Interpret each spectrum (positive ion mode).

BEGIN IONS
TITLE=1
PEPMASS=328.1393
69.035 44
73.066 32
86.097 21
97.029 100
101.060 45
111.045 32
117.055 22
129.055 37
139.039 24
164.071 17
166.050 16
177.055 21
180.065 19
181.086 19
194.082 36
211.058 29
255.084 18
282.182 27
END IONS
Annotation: Ion formula probably C15H22NO7+. Confidence 0.79. tR 278 s.
Fragment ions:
  69.035 C4H5O+
  73.066 C4H9O+
  86.097 C5H12N+
  97.029 C5H5O2+
  101.060 C5H9O2+
  111.045 C6H7O2+
  117.055 C5H9O3+
  129.055 C6H9O3+
  139.039 C7H7O3+
  164.071 C9H10NO2+
  166.050 C8H8NO3+
  177.055 C10H9O3+
  180.065 C9H10NO3+
  181.086 C10H13O3+
  194.082 C10H12NO3+

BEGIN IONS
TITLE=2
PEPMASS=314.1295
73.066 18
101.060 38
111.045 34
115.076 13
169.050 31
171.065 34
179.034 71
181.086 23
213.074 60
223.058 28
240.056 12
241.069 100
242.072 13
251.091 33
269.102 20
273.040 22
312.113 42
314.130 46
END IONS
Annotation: Small ions: 111.045 C6H7O2+, 101.060 C5H9O2+. tR 278 s.

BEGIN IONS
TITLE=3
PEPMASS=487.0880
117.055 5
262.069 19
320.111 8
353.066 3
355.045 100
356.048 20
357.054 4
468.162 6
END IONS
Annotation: Ion formula probably C23H19O12+. Confidence 0.51. tR 278 s.
Fragment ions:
  117.055 C5H9O3+
  355.045 C18H11O8+

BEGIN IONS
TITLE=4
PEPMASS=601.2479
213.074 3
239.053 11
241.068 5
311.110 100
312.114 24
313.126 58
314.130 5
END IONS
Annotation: Ranked ion formulas (unconfirmed): C26H42NaO14+ 0.11. tR 278 s.

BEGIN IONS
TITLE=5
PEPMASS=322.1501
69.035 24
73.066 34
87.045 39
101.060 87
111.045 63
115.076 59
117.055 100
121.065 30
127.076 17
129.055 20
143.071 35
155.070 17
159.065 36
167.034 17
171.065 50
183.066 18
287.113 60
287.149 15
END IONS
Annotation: Ranked ion formulas (unconfirmed): C13H24NO8+ 0.75. Assuming C13H24NO8+: assigned ions: 287.113 C13H19O7+, 171.065 C8H11O4+, 167.034 C8H7O4+, 159.065 C7H11O4+, 155.070 C8H11O3+, 143.071 C7H11O3+, 129.055 C6H9O3+, 127.076 C7H11O2+, 121.065 C8H9O+, 117.055 C5H9O3+, 115.076 C6H11O2+, 111.045 C6H7O2+, 101.060 C5H9O2+, 87.045 C4H7O2+, 73.066 C4H9O+, 69.035 C4H5O+. tR 279 s.

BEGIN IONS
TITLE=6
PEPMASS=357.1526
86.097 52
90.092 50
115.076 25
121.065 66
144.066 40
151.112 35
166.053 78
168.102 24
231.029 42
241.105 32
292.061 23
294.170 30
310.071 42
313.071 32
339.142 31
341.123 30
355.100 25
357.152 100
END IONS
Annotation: Small ions: 144.066 C6H10NO3+, 121.065 C8H9O+, 115.076 C6H11O2+, 90.092 C4H12NO+, 86.097 C5H12N+. Commonly read as 86.097 (leucine or isoleucine immonium), though other structures fit. tR 279 s.

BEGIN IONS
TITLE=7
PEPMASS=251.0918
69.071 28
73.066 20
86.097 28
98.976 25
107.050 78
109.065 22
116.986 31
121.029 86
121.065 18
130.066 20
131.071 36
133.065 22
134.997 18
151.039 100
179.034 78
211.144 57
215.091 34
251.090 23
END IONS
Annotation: Small ions: 131.071 C6H11O3+, 130.066 C9H8N+, 121.065 C8H9O+, 109.065 C7H9O+, 107.050 C7H7O+, 86.097 C5H12N+, 73.066 C4H9O+. Commonly read as 130.066 (indole methylene), 86.097 (leucine or isoleucine immonium), though other structures fit. tR 279 s.

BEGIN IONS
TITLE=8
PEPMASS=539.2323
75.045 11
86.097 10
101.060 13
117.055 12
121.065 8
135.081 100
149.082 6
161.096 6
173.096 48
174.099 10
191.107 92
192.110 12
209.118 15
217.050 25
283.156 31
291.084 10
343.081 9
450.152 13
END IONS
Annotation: Small ions: 135.081 C9H11O+, 117.055 C5H9O3+, 101.060 C5H9O2+, 86.097 C5H12N+, 75.045 C3H7O2+. tR 280 s.

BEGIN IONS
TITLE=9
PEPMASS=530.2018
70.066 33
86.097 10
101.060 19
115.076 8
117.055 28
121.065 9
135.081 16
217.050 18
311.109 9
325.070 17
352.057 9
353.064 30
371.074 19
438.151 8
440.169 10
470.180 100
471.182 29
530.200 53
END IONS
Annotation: Small ions: 135.081 C9H11O+, 121.065 C8H9O+, 117.055 C5H9O3+, 101.060 C5H9O2+, 86.097 C5H12N+, 70.066 C4H8N+. Commonly read as 70.066 (proline immonium), though other structures fit. tR 280 s.

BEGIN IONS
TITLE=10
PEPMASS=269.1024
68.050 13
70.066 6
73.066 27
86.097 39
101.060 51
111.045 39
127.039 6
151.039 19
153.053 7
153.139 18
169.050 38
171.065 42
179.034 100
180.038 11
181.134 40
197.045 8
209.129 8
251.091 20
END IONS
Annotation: Small ions: 127.039 C6H7O3+, 111.045 C6H7O2+, 101.060 C5H9O2+, 86.097 C5H12N+, 73.066 C4H9O+, 70.066 C4H8N+, 68.050 C4H6N+. Commonly read as 86.097 (leucine or isoleucine immonium), though other structures fit. tR 280 s.

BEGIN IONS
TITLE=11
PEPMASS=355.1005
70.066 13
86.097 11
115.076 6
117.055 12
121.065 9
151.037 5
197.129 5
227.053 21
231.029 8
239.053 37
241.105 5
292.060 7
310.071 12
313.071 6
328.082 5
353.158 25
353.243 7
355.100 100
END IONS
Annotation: Small ions: 121.065 C8H9O+, 117.055 C5H9O3+, 115.076 C6H11O2+, 86.097 C5H12N+. Commonly read as 86.097 (leucine or isoleucine immonium), though other structures fit. tR 280 s.

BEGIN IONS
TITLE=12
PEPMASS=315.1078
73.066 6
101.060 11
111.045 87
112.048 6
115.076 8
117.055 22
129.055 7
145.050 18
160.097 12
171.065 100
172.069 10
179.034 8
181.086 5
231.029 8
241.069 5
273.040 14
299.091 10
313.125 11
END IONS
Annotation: Ion formula probably C14H19O8+. Confidence 0.59. tR 281 s.
Fragment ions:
  73.066 C4H9O+
  101.060 C5H9O2+
  111.045 C6H7O2+
  115.076 C6H11O2+
  117.055 C5H9O3+
  129.055 C6H9O3+
  145.050 C6H9O4+
  171.065 C8H11O4+
  179.034 C9H7O4+
  181.086 C10H13O3+
  231.029 C12H7O5+

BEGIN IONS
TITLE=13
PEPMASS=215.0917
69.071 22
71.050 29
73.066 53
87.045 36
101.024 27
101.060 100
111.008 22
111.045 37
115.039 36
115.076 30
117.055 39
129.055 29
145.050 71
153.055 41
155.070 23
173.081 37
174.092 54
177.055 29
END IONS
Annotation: Neutral losses: C2H2O to 173.081, C2H4O2 to 155.070. Small ions: 129.055 C6H9O3+, 117.055 C5H9O3+, 115.076 C6H11O2+, 115.039 C5H7O3+, 111.045 C6H7O2+, 111.008 C5H3O3+, 101.060 C5H9O2+, 101.024 C4H5O3+, 87.045 C4H7O2+, 73.066 C4H9O+, 71.050 C4H7O+. tR 281 s.

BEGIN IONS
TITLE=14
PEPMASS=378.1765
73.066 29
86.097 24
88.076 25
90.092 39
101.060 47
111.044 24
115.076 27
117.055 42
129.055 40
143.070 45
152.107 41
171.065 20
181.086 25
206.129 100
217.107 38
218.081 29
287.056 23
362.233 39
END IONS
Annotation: Small ions: 129.055 C6H9O3+, 117.055 C5H9O3+, 111.044 C6H7O2+, 101.060 C5H9O2+, 90.092 C4H12NO+, 88.076 C4H10NO+, 86.097 C5H12N+. Commonly read as 86.097 (leucine or isoleucine immonium), though other structures fit. tR 281 s.

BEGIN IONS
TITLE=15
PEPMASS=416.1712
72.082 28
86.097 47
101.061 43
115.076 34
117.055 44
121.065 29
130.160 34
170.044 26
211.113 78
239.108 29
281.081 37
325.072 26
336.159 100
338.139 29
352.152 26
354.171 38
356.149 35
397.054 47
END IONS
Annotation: Likely calcium adduct ion: CaC16H30N3O7+. Confidence 0.57. tR 282 s.

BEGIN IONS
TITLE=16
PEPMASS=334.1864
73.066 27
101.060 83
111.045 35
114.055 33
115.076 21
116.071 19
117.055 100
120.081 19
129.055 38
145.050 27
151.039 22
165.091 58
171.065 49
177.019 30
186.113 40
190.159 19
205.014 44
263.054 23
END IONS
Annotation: Ion formula probably C15H28NO7+. A better scan would help confirm this. Confidence 0.86. tR 283 s.
Fragment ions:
  73.066 C4H9O+
  101.060 C5H9O2+
  111.045 C6H7O2+
  115.076 C6H11O2+
  117.055 C5H9O3+
  129.055 C6H9O3+
  145.050 C6H9O4+
  151.039 C8H7O3+
  165.091 C10H13O2+
  171.065 C8H11O4+
  177.019 C9H5O4+
  186.113 C9H16NO3+
  190.159 C13H20N+

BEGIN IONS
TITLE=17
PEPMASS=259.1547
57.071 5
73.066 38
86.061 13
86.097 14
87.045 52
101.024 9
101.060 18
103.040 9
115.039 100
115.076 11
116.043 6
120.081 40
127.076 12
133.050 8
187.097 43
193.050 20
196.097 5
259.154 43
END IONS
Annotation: Small ions: 127.076 C7H11O2+, 120.081 C8H10N+, 115.076 C6H11O2+, 115.039 C5H7O3+, 103.040 C4H7O3+, 101.060 C5H9O2+, 101.024 C4H5O3+, 87.045 C4H7O2+, 86.097 C5H12N+, 86.061 C4H8NO+, 73.066 C4H9O+. Commonly read as 120.081 (phenylalanine immonium), though other structures fit. tR 283 s.

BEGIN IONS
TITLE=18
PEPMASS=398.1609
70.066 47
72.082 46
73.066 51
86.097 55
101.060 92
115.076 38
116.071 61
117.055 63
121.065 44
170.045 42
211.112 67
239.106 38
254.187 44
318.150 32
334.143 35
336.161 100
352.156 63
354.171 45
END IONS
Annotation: Ion formula probably C22H24NO6+. Confidence 0.61. tR 284 s.
Fragment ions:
  70.066 C4H8N+
  72.082 C4H10N+
  73.066 C4H9O+
  86.097 C5H12N+
  101.060 C5H9O2+
  115.076 C6H11O2+
  116.071 C5H10NO2+
  117.055 C5H9O3+
  121.065 C8H9O+
  170.045 C7H8NO4+
  211.112 C15H15O+
  318.150 C21H20NO2+
  334.143 C18H22O6+•
  336.161 C21H22NO3+
  352.156 C21H22NO4+
  354.171 C21H24NO4+

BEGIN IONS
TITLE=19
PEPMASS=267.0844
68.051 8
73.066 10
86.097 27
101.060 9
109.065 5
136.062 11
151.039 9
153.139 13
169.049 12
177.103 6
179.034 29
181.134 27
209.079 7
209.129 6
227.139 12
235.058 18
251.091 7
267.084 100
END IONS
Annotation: Small ions: 136.062 C5H6N5+, 109.065 C7H9O+, 101.060 C5H9O2+, 86.097 C5H12N+, 73.066 C4H9O+. Commonly read as 136.062 (protonated adenine), 86.097 (leucine or isoleucine immonium), though other structures fit. tR 285 s.

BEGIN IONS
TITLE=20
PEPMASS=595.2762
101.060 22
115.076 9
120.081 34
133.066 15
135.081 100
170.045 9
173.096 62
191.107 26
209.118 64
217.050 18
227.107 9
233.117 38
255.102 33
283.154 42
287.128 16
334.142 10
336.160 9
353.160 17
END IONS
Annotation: Small ions: 135.081 C9H11O+, 120.081 C8H10N+, 115.076 C6H11O2+, 101.060 C5H9O2+. Commonly read as 120.081 (phenylalanine immonium), though other structures fit. tR 285 s.

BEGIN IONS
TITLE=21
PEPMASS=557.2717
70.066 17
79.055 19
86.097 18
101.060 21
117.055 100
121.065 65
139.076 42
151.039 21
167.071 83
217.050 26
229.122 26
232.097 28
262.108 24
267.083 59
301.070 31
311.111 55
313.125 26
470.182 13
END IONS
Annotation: Small ions: 121.065 C8H9O+, 117.055 C5H9O3+, 101.060 C5H9O2+, 86.097 C5H12N+, 79.055 C6H7+. Commonly read as 86.097 (leucine or isoleucine immonium), though other structures fit. tR 285 s.

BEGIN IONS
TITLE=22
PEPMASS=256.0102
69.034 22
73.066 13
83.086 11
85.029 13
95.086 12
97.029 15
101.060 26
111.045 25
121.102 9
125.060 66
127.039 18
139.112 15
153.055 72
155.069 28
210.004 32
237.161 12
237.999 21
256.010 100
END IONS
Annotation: Ranked ion formulas (unconfirmed): C10H10NO3S2+ 0.81. If right, neutral C10H9NO3S2, [M+H]+. Assuming C10H10NO3S2+: fragments: 237.999 C10H8NO2S2+, 210.004 C9H8NOS2+, 153.055 C8H9O3+, 127.039 C6H7O3+, 125.060 C7H9O2+, 111.045 C6H7O2+, 97.029 C5H5O2+, 85.029 C4H5O2+, 69.034 C4H5O+. tR 286 s.

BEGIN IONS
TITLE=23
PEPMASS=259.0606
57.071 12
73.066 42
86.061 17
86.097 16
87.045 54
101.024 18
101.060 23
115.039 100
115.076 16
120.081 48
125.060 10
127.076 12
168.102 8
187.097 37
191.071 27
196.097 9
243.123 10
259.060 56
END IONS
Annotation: Small ions: 101.060 C5H9O2+, 101.024 C4H5O3+, 87.045 C4H7O2+, 86.061 C4H8NO+, 73.066 C4H9O+. tR 286 s.

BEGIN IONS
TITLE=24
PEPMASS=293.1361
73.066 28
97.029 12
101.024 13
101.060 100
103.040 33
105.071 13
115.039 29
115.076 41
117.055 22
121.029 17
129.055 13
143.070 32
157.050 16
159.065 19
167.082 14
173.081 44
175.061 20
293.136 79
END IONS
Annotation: Small ions: 129.055 C6H9O3+, 117.055 C5H9O3+, 115.076 C6H11O2+, 115.039 C5H7O3+, 105.071 C8H9+, 103.040 C4H7O3+, 101.060 C5H9O2+, 101.024 C4H5O3+, 97.029 C5H5O2+, 73.066 C4H9O+. tR 287 s.

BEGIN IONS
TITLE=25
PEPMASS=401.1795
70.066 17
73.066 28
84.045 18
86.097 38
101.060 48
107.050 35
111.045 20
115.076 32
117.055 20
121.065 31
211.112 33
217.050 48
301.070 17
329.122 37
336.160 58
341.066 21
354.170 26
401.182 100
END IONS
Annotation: Small ions: 121.065 C8H9O+, 117.055 C5H9O3+, 115.076 C6H11O2+, 111.045 C6H7O2+, 107.050 C7H7O+, 101.060 C5H9O2+, 86.097 C5H12N+, 84.045 C4H6NO+, 73.066 C4H9O+. Commonly read as 86.097 (leucine or isoleucine immonium), 84.045 (glutamate or glutamine fragment), though other structures fit. tR 287 s.

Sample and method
Source: Fusarium fujikuroi
Mass spectrometer: Q Exactive
Material: culture extract
Treatment: conditioned medium of R. solanacearum ΔrmyA mutant (no ralsolamycin)
Medium: low-nitrogen ICI medium (6 mM NH4NO3)
Dataset: Fusarium
Keywords: Co-Culture 10% ICI 100% ICI
Repository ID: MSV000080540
